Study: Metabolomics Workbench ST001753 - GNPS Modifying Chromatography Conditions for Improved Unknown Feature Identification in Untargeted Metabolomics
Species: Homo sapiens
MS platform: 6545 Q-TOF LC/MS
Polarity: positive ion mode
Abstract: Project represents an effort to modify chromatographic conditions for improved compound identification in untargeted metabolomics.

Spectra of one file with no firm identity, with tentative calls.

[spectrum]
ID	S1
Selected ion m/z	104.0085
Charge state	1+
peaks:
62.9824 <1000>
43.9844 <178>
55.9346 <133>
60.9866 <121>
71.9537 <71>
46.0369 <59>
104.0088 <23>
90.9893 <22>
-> Likely inorganic or metal-containing ion. (p = 0.80)

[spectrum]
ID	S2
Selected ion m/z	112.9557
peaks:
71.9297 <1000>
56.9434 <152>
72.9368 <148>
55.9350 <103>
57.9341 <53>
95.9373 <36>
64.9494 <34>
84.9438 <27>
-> Likely inorganic or metal-containing ion. (p = 0.80)

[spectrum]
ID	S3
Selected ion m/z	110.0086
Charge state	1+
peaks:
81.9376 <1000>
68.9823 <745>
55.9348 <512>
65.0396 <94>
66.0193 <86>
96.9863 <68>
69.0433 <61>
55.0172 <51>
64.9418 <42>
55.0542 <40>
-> Likely inorganic or metal-containing ion. (p = 0.80)

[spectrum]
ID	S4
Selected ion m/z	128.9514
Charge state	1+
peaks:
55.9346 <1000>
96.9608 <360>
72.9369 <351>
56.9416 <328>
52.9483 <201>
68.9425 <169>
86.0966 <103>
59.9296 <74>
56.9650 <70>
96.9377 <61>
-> Likely inorganic or metal-containing ion. (p = 0.80)

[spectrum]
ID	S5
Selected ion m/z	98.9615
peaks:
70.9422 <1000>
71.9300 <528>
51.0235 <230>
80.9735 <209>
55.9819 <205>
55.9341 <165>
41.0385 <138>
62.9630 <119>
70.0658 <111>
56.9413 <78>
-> Likely inorganic or metal-containing ion. (p = 0.80)

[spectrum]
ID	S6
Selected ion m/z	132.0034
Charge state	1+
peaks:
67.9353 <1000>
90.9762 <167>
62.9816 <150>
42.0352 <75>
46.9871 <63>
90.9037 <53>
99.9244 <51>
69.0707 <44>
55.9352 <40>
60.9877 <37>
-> Likely inorganic or metal-containing ion. (p = 0.80)

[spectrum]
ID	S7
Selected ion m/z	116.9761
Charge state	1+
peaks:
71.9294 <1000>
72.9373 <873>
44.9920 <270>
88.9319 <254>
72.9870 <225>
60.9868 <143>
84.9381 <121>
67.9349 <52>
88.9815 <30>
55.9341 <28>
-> Likely inorganic or metal-containing ion. (p = 0.80)

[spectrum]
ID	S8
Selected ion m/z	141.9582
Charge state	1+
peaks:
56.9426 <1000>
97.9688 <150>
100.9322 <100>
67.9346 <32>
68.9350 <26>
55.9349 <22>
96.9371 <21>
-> Likely inorganic or metal-containing ion. (p = 0.80)

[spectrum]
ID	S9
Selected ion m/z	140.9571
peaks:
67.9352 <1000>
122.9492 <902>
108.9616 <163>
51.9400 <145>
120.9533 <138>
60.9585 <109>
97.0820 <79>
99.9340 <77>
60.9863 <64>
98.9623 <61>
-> Likely inorganic or metal-containing ion. (p = 0.80)

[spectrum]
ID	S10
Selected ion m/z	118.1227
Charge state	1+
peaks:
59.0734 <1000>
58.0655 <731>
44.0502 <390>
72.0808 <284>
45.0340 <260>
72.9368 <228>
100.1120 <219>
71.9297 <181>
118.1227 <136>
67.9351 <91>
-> Likely N,N-Diethylethanolamine, CCN(CC)CCO (C6H15NO, [M+H]+). (p = 0.79).
Fragment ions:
- 44.0502 = C2H6N+ (C4H10O lost)
- 45.0340 = C2H5O+ (C4H11N lost)
- 58.0655 = C3H8N+ (C3H8O lost)
- 72.0808 = C4H10N+ (C2H6O lost)
- 100.1120 = C6H14N+ (H2O lost)
- 118.1227 = precursor
Ranked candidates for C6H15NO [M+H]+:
- N,N-Diethylethanolamine, CCN(CC)CCO 0.79
- other 0.21

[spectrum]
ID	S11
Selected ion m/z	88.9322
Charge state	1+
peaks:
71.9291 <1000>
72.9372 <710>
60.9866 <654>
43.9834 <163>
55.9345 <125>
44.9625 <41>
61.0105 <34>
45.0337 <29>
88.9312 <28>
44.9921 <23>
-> Likely inorganic or metal-containing ion. (p = 0.80)

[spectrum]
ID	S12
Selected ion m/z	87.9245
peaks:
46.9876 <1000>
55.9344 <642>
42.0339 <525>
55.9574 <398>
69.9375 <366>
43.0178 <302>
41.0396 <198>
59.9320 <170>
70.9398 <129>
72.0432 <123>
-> Likely inorganic or metal-containing ion. (p = 0.80)

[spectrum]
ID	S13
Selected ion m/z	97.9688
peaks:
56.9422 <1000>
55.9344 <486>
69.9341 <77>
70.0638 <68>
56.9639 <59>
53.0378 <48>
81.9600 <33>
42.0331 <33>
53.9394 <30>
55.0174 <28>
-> Likely inorganic or metal-containing ion. (p = 0.80)

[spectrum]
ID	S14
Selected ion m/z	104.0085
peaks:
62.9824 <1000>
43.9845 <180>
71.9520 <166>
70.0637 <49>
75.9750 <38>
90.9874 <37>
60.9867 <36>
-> Likely inorganic or metal-containing ion. (p = 0.80)

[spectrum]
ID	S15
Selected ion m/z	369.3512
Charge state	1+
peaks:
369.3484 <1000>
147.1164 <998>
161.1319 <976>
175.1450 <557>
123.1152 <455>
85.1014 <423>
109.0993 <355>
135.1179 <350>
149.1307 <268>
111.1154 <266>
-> By mass alone: 161.1319 C12H17+, 147.1164 C11H15+, 85.1014 C6H13+.

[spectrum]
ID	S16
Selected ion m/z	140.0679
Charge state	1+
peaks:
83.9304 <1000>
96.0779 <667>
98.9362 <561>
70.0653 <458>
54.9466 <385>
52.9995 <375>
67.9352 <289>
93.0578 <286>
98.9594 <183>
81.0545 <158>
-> Ion formula probably C5H11NNaO2+. The call may need more than this one scan. Much of the strong signal is not assigned to this ion.

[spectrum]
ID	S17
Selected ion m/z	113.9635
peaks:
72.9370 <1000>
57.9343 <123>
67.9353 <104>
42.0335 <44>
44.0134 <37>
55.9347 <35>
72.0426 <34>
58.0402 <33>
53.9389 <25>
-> Likely inorganic or metal-containing ion. (p = 0.80)

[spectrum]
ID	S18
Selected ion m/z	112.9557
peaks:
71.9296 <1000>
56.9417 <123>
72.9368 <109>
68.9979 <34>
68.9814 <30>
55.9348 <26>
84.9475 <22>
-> Likely inorganic or metal-containing ion. (p = 0.80)

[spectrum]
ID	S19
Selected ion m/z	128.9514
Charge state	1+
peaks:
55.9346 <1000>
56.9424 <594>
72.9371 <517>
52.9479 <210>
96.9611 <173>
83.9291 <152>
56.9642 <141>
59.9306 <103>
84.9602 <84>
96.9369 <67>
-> Likely inorganic or metal-containing ion. (p = 0.80)

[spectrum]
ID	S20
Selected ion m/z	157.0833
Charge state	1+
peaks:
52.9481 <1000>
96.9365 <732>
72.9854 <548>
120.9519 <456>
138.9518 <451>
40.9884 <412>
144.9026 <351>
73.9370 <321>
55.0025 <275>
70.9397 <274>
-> Likely inorganic or metal-containing ion. (p = 0.80)

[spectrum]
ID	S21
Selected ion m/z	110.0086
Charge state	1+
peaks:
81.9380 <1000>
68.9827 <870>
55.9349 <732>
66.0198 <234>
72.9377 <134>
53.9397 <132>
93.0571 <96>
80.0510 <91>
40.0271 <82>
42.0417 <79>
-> Likely inorganic or metal-containing ion. (p = 0.80)

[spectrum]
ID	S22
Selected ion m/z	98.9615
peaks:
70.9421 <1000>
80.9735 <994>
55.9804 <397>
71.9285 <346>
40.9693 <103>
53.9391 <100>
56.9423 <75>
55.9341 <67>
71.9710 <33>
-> Likely inorganic or metal-containing ion. (p = 0.80)

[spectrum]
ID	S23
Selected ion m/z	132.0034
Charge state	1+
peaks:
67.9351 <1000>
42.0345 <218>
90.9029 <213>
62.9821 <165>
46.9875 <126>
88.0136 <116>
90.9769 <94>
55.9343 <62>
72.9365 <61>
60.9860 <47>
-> Likely inorganic or metal-containing ion. (p = 0.80)

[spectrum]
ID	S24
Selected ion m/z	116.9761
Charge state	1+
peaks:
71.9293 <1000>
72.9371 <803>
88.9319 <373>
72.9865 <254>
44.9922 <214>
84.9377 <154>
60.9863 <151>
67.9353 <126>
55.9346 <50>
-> Likely inorganic or metal-containing ion. (p = 0.80)

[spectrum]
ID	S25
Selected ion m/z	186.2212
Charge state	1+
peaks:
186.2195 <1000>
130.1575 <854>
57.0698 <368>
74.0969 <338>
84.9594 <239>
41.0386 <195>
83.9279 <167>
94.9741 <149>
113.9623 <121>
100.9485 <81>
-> Precursor loses C4H8 to 130.1575. By mass alone: 74.0969 C4H12N+, 57.0698 C4H9+.

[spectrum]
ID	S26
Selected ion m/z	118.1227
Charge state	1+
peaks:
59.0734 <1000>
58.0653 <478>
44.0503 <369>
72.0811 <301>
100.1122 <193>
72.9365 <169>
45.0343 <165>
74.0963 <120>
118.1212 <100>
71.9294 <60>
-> Likely N,N-Diethylethanolamine, CCN(CC)CCO (C6H15NO, [M+H]+). Likely class: Organonitrogen compounds. (p = 0.79).
Fragment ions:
- 44.0503 = C2H6N+ (C4H10O lost)
- 45.0343 = C2H5O+ (C4H11N lost)
- 58.0653 = C3H8N+ (C3H8O lost)
- 72.0811 = C4H10N+ (C2H6O lost)
- 74.0963 = C4H12N+ (C2H4O lost)
- 100.1122 = C6H14N+ (H2O lost)
- 118.1212 = precursor
Ranked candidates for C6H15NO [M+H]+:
- N,N-Diethylethanolamine, CCN(CC)CCO 0.79
- other 0.21

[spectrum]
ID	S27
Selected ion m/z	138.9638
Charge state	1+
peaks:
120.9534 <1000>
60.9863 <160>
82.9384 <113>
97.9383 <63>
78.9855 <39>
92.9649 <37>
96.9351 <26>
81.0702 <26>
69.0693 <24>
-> Likely inorganic or metal-containing ion. (p = 0.80)

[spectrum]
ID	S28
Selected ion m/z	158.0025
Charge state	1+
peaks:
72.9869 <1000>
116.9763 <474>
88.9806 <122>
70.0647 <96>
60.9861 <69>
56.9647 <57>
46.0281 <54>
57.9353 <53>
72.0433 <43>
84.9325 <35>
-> Likely inorganic or metal-containing ion. (p = 0.80)

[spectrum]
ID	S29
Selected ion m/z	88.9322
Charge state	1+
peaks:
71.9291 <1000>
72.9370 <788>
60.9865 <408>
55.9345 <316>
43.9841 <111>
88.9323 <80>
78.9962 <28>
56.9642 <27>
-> Likely inorganic or metal-containing ion. (p = 0.80)

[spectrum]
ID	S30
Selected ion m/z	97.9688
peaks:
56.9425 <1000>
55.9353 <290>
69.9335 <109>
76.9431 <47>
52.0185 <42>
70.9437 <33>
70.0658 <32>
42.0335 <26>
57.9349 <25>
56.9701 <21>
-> Likely inorganic or metal-containing ion. (p = 0.80)
